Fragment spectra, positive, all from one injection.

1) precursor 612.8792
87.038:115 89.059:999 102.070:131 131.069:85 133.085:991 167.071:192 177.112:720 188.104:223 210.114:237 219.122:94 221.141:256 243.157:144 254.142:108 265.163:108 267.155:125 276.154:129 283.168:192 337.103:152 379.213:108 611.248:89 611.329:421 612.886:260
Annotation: By mass alone: 167.071 C9H11O3+, 89.059 C4H9O2+. No formula scored well. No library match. Eluted at 208 s.

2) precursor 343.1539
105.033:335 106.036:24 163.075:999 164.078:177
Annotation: Likely Di(propylene glycol) dibenzoate, CC(COCC(C)OC(=O)c1ccccc1)OC(=O)c1ccccc1 or a close isomer (C20H22O5, [M+H]+). Class: Benzene and substituted derivatives. Eluted at 360 s.
Possible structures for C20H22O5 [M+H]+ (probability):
34% Di(propylene glycol) dibenzoate, CC(COCC(C)OC(=O)c1ccccc1)OC(=O)c1ccccc1
11% 2-(2-benzoyloxypropoxy)propyl benzoate, CC(COC(=O)c1ccccc1)OCC(C)OC(=O)c1ccccc1
10% 3-(3-benzoyloxypropoxy)propyl benzoate, O=C(OCCCOCCCOC(=O)c1ccccc1)c1ccccc1
9% 2-(1-benzoyloxypropan-2-yloxy)propyl benzoate, CC(COC(=O)c1ccccc1)OC(C)COC(=O)c1ccccc1
36% none of these
Peaks:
105.033 = C7H5O+
163.075 = C10H11O2+

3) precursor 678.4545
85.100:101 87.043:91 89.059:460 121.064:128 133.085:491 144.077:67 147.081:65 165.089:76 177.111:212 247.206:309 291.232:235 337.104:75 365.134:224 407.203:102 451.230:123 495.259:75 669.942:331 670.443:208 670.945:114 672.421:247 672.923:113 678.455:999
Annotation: By mass alone: 87.043 C4H7O2+. No formula scored well. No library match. Eluted at 369 s.

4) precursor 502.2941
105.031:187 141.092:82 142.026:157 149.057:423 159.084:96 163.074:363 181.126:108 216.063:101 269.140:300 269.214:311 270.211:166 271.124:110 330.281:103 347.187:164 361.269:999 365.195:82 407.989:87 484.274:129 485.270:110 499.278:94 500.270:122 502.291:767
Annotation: Ranked ion formulas (unconfirmed): C24H44N3O6S+ (score 0.46, explains 81%). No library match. Eluted at 332 s.

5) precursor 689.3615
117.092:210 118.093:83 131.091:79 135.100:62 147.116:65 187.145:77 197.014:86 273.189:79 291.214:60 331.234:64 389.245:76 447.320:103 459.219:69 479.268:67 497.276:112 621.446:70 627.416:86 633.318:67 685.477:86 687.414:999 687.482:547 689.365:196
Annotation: By mass alone: 147.116 C11H15+, 117.092 C6H13O2+. No formula scored well. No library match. Eluted at 477 s.

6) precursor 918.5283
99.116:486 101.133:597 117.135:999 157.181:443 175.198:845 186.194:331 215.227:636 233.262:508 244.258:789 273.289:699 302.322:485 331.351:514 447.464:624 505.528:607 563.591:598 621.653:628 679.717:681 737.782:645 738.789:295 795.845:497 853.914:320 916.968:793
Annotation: By mass alone: 101.133 C7H17+, 99.116 C7H15+. No formula scored well. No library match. Eluted at 577 s.

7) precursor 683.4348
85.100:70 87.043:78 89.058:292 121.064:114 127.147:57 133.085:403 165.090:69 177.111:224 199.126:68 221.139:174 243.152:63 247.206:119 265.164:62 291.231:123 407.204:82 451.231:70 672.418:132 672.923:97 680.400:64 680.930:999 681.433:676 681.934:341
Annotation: By mass alone: 127.147 C9H19+, 85.100 C6H13+. No formula scored well. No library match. Eluted at 369 s.

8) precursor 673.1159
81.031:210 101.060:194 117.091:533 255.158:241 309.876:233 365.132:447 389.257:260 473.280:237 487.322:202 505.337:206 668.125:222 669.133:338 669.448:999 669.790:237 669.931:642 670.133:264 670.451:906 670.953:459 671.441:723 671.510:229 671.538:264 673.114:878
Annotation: By mass alone: 117.091 C6H13O2+. No formula scored well. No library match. Eluted at 604 s.

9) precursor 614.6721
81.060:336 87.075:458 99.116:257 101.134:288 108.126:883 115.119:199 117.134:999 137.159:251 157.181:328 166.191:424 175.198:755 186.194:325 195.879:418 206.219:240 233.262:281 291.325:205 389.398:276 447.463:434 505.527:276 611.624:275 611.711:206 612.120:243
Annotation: By mass alone: 99.116 C7H15+. No formula scored well. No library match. Eluted at 574 s.

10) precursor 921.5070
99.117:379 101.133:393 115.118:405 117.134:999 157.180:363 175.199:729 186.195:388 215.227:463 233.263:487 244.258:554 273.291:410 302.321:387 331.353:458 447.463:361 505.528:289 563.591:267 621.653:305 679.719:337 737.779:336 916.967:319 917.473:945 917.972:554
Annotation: By mass alone: 101.133 C7H17+, 99.117 C7H15+. No formula scored well. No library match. Eluted at 571 s.

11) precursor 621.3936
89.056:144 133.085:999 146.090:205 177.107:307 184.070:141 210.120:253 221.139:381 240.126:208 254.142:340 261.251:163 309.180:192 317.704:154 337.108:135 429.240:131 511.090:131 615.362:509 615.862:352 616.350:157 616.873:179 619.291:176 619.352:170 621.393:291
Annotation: Tentative composition C30H57N2O11+. This ion alone may not settle the call. Eluted at 209 s.

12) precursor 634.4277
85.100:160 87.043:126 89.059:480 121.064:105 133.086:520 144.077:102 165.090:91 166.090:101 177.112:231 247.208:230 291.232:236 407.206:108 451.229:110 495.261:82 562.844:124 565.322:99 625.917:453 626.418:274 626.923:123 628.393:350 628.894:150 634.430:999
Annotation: By mass alone: 87.043 C4H7O2+. No formula scored well. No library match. Eluted at 371 s.

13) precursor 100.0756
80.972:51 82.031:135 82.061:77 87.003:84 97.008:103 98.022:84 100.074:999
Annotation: Tentative composition C5H10NO+. Eluted at 722 s.

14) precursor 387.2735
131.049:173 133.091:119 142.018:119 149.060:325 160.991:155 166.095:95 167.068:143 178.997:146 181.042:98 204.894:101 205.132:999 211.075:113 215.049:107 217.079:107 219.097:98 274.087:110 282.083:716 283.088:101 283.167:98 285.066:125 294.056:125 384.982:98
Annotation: Ion formula C20H36N4NaO2+; adduct and structure open. This scan alone may not settle the call. Eluted at 186 s.

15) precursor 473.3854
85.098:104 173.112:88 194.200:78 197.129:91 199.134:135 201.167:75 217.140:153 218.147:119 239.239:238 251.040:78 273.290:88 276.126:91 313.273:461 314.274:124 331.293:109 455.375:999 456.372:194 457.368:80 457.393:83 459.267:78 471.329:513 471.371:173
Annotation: Ion formula C27H53O6+; adduct and structure open. This scan alone may not settle the call. Eluted at 466 s.

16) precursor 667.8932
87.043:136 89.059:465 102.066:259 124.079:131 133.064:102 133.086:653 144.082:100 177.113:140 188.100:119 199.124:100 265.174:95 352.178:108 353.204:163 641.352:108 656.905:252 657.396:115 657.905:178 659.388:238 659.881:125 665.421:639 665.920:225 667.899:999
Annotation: By mass alone: 102.066 C3H8N3O+, 89.059 C4H9O2+, 87.043 C4H7O2+. No formula scored well. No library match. Eluted at 212 s.

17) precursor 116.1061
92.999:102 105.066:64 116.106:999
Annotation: Tentative composition C6H14NO+. This scan alone may not settle the call. Eluted at 137 s.

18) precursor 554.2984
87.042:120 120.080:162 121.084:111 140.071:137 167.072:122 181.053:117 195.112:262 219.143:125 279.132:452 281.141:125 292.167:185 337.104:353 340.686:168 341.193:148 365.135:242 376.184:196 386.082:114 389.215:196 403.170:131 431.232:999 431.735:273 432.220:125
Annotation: By mass alone: 140.071 C7H10NO2+, 120.080 C8H10N+. No formula scored well. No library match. Eluted at 175 s.

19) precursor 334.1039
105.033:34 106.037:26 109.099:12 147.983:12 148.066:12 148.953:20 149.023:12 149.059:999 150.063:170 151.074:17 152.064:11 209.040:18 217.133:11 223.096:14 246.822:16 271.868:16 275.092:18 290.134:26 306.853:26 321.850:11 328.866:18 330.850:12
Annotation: Ranked ion formulas (unconfirmed): C15H16N3O6+ (score 0.33, explains 59%). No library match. Eluted at 759 s.

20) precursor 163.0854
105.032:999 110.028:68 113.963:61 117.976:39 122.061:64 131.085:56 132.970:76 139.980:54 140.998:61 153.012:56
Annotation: Tentative composition C9H11N2O+. This scan alone may not settle the call. Eluted at 713 s.

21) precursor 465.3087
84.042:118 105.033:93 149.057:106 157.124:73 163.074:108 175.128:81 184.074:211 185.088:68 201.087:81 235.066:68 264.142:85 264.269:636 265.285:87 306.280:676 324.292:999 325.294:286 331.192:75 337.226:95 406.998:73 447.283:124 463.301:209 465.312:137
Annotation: Tentative composition C22H46N2O6P+. Eluted at 311 s.

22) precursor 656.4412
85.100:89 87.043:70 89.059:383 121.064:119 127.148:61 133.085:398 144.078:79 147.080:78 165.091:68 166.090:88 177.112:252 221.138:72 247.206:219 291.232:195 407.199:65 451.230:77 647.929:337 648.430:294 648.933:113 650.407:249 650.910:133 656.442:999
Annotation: By mass alone: 127.148 C9H19+, 89.059 C4H9O2+, 87.043 C4H7O2+. No formula scored well. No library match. Eluted at 370 s.

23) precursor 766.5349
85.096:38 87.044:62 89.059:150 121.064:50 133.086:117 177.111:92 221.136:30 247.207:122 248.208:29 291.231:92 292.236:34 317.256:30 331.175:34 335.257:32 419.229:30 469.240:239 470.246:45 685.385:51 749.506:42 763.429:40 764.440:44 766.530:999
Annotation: Mass differences fit NH3 to 749.506. By mass alone: 89.059 C4H9O2+, 87.044 C4H7O2+. No formula scored well. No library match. Eluted at 377 s.

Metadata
Organism or sample type: Homo sapiens
MS platform: maXis
Material: feces
Dataset: Danone fermentation study
